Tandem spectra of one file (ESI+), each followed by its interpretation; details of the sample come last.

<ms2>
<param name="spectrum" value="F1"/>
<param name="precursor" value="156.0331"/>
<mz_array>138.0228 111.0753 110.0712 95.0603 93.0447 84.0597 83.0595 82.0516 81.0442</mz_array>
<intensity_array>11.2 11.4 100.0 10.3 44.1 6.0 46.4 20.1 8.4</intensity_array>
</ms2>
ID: Losses from the precursor: H2O to 138.0228. Small ions: 95.0603 C5H7N2+, 93.0447 C5H5N2+, 81.0442 C4H5N2+. No formula scored well. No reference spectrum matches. Retention 0.7 min.

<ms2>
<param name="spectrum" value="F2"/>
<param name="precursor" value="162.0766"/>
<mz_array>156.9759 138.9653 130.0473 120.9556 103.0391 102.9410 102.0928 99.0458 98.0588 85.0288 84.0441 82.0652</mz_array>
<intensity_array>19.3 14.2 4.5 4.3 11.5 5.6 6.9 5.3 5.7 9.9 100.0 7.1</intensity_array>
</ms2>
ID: Best ion formula, uncertain: C6H12NO4+. This spectrum alone may not be enough to confirm it. Estimated probability 0.59. Retention 0.8 min.
Candidates for C6H11NO4 [M+H]+, with the chance of each: Glutamic acid gamma methyl ester, COC(=O)CCC(N)C(=O)O 37% | none of these 63%
Annotated peaks: 82.0652 C5H8N+ loss of CH4O4 | 84.0441 C4H6NO+ loss of C2H6O3 | 85.0288 C4H5O2+ loss of C2H7NO2 | 103.0391 C4H7O3+ loss of C2H5NO

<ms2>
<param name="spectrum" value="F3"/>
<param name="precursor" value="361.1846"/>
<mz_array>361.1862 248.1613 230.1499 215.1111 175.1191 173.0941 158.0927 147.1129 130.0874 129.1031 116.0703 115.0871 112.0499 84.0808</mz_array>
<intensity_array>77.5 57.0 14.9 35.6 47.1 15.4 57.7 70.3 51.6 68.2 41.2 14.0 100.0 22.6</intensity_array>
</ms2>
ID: Small ions: 130.0874 C6H12NO2+, 129.1031 C6H13N2O+, 116.0703 C5H10NO2+, 115.0871 C5H11N2O+, 112.0499 C4H6N3O+, 84.0808 C5H10N+. Often a marker: 84.0808 (lysine or pipecolate immonium); isomers are possible. No formula scored well. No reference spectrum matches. Retention 0.9 min.

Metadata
Source: Kyphosus hawaiiensis
Instrument: maXis
Preparation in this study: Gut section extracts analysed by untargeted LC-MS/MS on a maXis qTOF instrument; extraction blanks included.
Setting: farmed
Material: pyloric caeca
Treatment: Sargassum diet
Dataset: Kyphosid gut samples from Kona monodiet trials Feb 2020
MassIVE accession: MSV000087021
